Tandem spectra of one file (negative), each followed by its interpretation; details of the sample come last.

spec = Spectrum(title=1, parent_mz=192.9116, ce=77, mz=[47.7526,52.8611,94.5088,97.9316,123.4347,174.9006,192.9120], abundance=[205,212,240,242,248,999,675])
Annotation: Likely inorganic or metal-containing ion. This scan alone may not settle the call. Retention 1098 s.

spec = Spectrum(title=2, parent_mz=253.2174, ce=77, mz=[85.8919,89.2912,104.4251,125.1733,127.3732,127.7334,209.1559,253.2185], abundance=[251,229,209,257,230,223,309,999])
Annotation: The ion is C16H29O2-. This scan alone may not settle the call. Much of the strong signal is not assigned to this ion. Retention 1098 s.

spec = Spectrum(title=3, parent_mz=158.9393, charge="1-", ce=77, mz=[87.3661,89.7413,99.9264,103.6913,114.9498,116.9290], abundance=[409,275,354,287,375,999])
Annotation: Likely metal adduct ion. Retention 1098 s.

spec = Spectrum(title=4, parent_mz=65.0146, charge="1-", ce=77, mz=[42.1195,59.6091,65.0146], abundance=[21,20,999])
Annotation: The ion is C3HN2-. This scan alone may not settle the call. Retention 1098 s.

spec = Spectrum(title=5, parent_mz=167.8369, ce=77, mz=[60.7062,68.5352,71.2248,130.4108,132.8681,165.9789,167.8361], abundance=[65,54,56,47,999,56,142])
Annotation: Likely inorganic or metal-containing ion. This scan alone may not settle the call. Retention 1098 s.

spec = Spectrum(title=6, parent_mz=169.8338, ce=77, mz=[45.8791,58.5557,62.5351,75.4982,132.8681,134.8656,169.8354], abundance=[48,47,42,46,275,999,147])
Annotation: Likely inorganic or metal-containing ion. This scan alone may not settle the call. Retention 1098 s.

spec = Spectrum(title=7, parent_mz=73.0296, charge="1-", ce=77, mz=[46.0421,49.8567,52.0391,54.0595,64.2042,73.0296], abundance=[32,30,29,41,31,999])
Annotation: The ion is C3H5O2-. Retention 1099 s.

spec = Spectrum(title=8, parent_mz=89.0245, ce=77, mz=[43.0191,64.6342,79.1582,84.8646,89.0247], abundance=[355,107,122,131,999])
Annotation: The ion is C3H5O3-. This scan alone may not settle the call. Retention 1099 s.

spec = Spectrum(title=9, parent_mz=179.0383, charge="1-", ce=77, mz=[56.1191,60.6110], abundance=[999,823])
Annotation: Best ion formula, uncertain: C6H11O4S-. This scan alone may not settle the call. Much of the strong signal is not assigned to this ion. Retention 1099 s.

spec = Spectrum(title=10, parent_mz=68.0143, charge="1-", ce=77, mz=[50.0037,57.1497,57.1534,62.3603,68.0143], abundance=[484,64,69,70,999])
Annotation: Ion C3H2NO-, likely [M-H]- of C3H3NO; structure open. This scan alone may not settle the call. Retention 1100 s.

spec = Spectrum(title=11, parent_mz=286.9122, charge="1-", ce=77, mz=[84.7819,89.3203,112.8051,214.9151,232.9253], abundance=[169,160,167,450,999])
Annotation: Likely inorganic or metal-containing ion. This scan alone may not settle the call. Retention 1100 s.

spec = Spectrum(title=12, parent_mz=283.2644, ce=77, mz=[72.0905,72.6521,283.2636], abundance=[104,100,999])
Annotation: The ion is C18H35O2-. This scan alone may not settle the call. Retention 1100 s.

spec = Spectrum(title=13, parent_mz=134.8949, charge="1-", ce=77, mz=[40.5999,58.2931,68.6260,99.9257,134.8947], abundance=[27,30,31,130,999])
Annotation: Likely inorganic or metal-containing ion. This scan alone may not settle the call. Retention 1101 s.

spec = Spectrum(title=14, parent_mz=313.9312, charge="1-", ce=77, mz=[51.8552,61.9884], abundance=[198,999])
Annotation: Likely inorganic or metal-containing ion. This scan alone may not settle the call. Retention 1101 s.

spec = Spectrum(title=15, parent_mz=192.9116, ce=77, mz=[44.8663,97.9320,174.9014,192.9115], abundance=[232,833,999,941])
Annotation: Likely inorganic or metal-containing ion. This scan alone may not settle the call. Retention 1101 s.

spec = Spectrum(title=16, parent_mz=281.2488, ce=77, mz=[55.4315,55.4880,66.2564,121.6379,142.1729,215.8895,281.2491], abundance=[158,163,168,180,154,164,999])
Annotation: Best ion formula, uncertain: C18H33O2-. This scan alone may not settle the call. Retention 1101 s.

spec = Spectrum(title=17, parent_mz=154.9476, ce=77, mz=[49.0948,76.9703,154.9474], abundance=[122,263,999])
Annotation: Best ion formula, uncertain: C2H3O4S2-. This scan alone may not settle the call. The spectrum may be mixed. Retention 1102 s.

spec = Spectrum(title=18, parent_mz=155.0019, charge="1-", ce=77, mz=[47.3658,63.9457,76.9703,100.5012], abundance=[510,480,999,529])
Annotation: Best ion formula, uncertain: C3H7O5S-. This scan alone may not settle the call. Retention 1102 s.

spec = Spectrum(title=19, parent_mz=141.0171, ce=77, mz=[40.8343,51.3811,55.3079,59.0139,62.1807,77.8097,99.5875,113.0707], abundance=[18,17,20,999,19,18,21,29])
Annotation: Best ion formula, uncertain: C4H6NaO4-. Another ion of the same compound would help confirm this. Retention 1102 s.

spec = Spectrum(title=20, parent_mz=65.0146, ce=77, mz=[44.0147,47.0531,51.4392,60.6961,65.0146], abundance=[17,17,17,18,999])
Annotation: The ion is C3HN2-. This scan alone may not settle the call. Retention 1102 s.

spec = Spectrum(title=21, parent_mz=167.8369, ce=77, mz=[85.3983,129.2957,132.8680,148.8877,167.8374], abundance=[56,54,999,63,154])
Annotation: Likely inorganic or metal-containing ion. This scan alone may not settle the call. Retention 1102 s.

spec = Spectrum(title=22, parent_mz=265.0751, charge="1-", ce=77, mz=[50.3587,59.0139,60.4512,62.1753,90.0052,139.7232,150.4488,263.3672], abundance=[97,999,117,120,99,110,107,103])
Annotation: The ion is C10H17O6S-. This scan alone may not settle the call. Retention 1103 s.

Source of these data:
MS platform: Thermo Orbitrap Exploris 240
Sample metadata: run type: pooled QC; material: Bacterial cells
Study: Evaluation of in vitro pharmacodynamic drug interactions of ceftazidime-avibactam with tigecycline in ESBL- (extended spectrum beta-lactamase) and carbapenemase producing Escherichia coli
